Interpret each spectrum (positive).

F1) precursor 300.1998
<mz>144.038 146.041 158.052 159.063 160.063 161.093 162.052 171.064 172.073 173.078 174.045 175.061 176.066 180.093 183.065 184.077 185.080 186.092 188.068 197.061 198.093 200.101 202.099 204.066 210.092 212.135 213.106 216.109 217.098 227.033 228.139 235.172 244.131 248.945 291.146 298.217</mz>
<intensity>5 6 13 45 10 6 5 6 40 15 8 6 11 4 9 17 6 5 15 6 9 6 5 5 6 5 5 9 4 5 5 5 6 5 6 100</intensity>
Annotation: Best ion formula, uncertain: C19H26NO2+. This scan alone may not settle the call. Some main peaks are unassigned, so the spectrum may be mixed. Elutes at 262 s.

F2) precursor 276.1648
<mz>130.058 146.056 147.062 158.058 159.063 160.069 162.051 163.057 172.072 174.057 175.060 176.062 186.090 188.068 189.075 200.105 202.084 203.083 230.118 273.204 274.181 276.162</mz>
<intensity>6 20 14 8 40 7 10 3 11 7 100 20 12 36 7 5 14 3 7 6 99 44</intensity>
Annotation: Likely calcium adduct ion: CaC15H26NO+. This scan alone may not settle the call. Elutes at 255 s.

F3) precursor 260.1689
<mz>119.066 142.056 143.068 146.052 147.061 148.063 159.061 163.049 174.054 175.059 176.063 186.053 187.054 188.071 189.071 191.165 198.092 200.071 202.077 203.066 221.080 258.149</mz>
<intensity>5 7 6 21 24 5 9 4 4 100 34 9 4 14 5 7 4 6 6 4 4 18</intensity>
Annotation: Likely calcium adduct ion: CaC15H26N+. This scan alone may not settle the call. Elutes at 282 s.

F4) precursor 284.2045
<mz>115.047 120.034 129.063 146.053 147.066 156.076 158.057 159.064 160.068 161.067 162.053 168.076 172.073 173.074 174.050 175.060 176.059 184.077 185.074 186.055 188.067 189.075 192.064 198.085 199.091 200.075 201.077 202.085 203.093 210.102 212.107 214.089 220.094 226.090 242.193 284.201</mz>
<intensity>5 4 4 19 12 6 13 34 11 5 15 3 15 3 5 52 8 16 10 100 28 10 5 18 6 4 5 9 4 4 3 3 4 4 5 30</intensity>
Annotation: Best ion formula, uncertain: C19H26NO+. This scan alone may not settle the call. Some main peaks are unassigned, so the spectrum may be mixed. Elutes at 272 s.

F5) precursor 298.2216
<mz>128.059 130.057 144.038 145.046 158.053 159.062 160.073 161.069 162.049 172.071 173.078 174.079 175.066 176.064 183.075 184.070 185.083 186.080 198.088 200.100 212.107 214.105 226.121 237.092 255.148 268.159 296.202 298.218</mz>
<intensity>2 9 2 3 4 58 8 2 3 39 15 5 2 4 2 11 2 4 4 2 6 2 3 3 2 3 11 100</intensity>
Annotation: Likely formula C20H27NO ([M+H]+, ion C20H28NO+). Some main peaks are unassigned, so the spectrum may be mixed. Elutes at 270 s.

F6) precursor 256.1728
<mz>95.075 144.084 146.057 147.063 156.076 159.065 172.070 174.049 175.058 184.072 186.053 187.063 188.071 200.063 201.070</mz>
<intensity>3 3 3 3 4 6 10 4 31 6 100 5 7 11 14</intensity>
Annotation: Best ion formula, uncertain: C17H22NO+. Some main peaks are unassigned, so the spectrum may be mixed. Elutes at 256 s.

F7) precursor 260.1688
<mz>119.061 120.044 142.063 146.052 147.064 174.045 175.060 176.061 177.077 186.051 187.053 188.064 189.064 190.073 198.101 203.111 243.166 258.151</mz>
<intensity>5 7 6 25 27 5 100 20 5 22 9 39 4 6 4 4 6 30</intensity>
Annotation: Likely calcium adduct ion: CaC15H26N+. This scan alone may not settle the call. Elutes at 272 s.

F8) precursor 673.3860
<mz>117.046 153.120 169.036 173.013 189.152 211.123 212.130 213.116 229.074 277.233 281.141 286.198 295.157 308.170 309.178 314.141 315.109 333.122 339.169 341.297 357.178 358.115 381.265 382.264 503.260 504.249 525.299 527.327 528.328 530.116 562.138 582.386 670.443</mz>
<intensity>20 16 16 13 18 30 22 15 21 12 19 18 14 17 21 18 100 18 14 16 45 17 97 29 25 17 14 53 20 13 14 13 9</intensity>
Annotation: Best ion formula, uncertain: C32H58NaO13+. This scan alone may not settle the call. Elutes at 280 s.
Possible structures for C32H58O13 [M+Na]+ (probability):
- Rha-Rha-C10-C10, CCCCCCCC(CC(=O)O)OC(=O)CC(CCCCCCC)OC1OC(C)C(O)C(O)C1OC1OC(C)C(O)C(O)C1O: 0.41
- CCCCCCCC(CC(=O)O)OC(=O)CC(CCCCCCC)OC1OC(C)C(O)C(OC2OC(C)C(O)C(O)C2O)C1O: 0.03
- CCCCCCCC(CC(=O)O)OC(=O)CC(CCCCCCC)OC1(OC2OC(C)C(O)C(O)C2O)COC(C)C(O)C1O: 0.03
- CCCCCC(C)C(CC(=O)O)OC(=O)CC(OC1OC(C)C(O)C(O)C1OC1OC(C)C(O)C(O)C1O)C(C)CCCCC: 0.03
- not listed: 0.50
Peaks:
- 527.327 C28H47O9+ loss of C4H11NaO4
- 525.299 C26H46NaO9+ loss of C6H12O4
- 357.178 C14H29O10+
- 315.109 C14H19O8+
- 295.157 C16H23O5+
- 281.141 C15H21O5+

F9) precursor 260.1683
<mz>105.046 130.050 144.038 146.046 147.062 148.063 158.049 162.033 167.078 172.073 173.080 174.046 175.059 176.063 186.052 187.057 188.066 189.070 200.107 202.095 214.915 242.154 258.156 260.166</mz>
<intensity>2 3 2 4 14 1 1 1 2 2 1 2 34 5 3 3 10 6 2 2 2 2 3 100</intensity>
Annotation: Likely calcium adduct ion: CaC15H26N+. This scan alone may not settle the call. Elutes at 276 s.

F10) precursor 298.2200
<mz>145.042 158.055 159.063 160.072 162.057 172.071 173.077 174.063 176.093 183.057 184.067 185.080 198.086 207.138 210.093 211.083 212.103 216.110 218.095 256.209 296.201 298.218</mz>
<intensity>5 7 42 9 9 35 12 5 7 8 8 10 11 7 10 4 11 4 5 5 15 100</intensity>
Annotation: Best ion formula, uncertain: C20H28NO+. Some main peaks are unassigned, so the spectrum may be mixed. Elutes at 260 s.

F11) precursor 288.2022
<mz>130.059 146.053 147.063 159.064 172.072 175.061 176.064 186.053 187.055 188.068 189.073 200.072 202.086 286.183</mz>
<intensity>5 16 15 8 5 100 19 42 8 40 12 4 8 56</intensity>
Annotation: Likely calcium adduct ion: CaC17H30N+. Elutes at 282 s.

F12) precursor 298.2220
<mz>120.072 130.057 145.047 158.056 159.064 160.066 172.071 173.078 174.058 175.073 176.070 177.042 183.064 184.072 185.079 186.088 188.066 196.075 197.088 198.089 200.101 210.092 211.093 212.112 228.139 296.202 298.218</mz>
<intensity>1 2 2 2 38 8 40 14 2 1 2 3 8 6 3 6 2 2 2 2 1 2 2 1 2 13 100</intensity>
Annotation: Best ion formula, uncertain: C20H28NO+. Elutes at 274 s.

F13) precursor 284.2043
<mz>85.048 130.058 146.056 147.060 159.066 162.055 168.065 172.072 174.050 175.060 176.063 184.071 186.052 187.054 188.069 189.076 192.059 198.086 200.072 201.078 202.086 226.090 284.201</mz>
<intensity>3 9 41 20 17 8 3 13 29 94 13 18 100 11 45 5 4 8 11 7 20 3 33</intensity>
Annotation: Best ion formula, uncertain: C19H26NO+. This scan alone may not settle the call. Some main peaks are unassigned, so the spectrum may be mixed. Elutes at 277 s.

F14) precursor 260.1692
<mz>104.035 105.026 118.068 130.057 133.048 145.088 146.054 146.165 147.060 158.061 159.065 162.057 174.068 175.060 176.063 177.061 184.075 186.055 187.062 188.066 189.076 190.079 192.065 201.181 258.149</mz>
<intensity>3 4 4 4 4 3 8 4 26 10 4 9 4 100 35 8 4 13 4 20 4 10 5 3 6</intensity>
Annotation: Likely calcium adduct ion: CaC15H26N+. This scan alone may not settle the call. Elutes at 274 s.

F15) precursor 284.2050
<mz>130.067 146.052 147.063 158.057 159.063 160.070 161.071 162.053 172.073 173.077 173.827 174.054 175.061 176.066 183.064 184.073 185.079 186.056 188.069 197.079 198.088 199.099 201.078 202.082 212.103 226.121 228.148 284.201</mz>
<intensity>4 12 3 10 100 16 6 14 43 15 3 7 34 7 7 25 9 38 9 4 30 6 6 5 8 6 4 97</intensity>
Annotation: Best ion formula, uncertain: C19H26NO+. This scan alone may not settle the call. Some main peaks are unassigned, so the spectrum may be mixed. Elutes at 270 s.

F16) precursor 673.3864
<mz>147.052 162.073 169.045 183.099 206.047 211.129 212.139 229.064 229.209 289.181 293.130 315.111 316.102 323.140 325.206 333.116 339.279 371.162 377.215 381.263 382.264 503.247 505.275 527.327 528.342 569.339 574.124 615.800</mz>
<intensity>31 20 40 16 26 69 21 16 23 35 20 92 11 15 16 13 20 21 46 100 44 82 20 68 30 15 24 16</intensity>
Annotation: Likely formula C32H58O13 ([M+Na]+, ion C32H58NaO13+). This scan alone may not settle the call. Elutes at 279 s.
Possible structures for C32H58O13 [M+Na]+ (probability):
- Rha-Rha-C10-C10, CCCCCCCC(CC(=O)O)OC(=O)CC(CCCCCCC)OC1OC(C)C(O)C(O)C1OC1OC(C)C(O)C(O)C1O: 0.47
- CCCCCCCC(CC(=O)O)OC(=O)CC(CCCCCCC)OC1OC(C)C(O)C(OC2OC(C)C(O)C(O)C2O)C1O: 0.04
- CCCCCCCC(CC(=O)O)OC(=O)CC(CCCCCCC)OC1(OC2OC(C)C(O)C(O)C2O)COC(C)C(O)C1O: 0.04
- CCCCCC(C)C(CC(=O)O)OC(=O)CC(OC1OC(C)C(O)C(O)C1OC1OC(C)C(O)C(O)C1O)C(C)CCCCC: 0.03
- not listed: 0.42
Peaks:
- 527.327 C28H47O9+ loss of C4H11NaO4
- 289.181 C18H25O3+
- 211.129 C10H20NaO3+

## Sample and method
Source: Pseudomonas aeruginosa
MS platform: microTOF LC
Preparation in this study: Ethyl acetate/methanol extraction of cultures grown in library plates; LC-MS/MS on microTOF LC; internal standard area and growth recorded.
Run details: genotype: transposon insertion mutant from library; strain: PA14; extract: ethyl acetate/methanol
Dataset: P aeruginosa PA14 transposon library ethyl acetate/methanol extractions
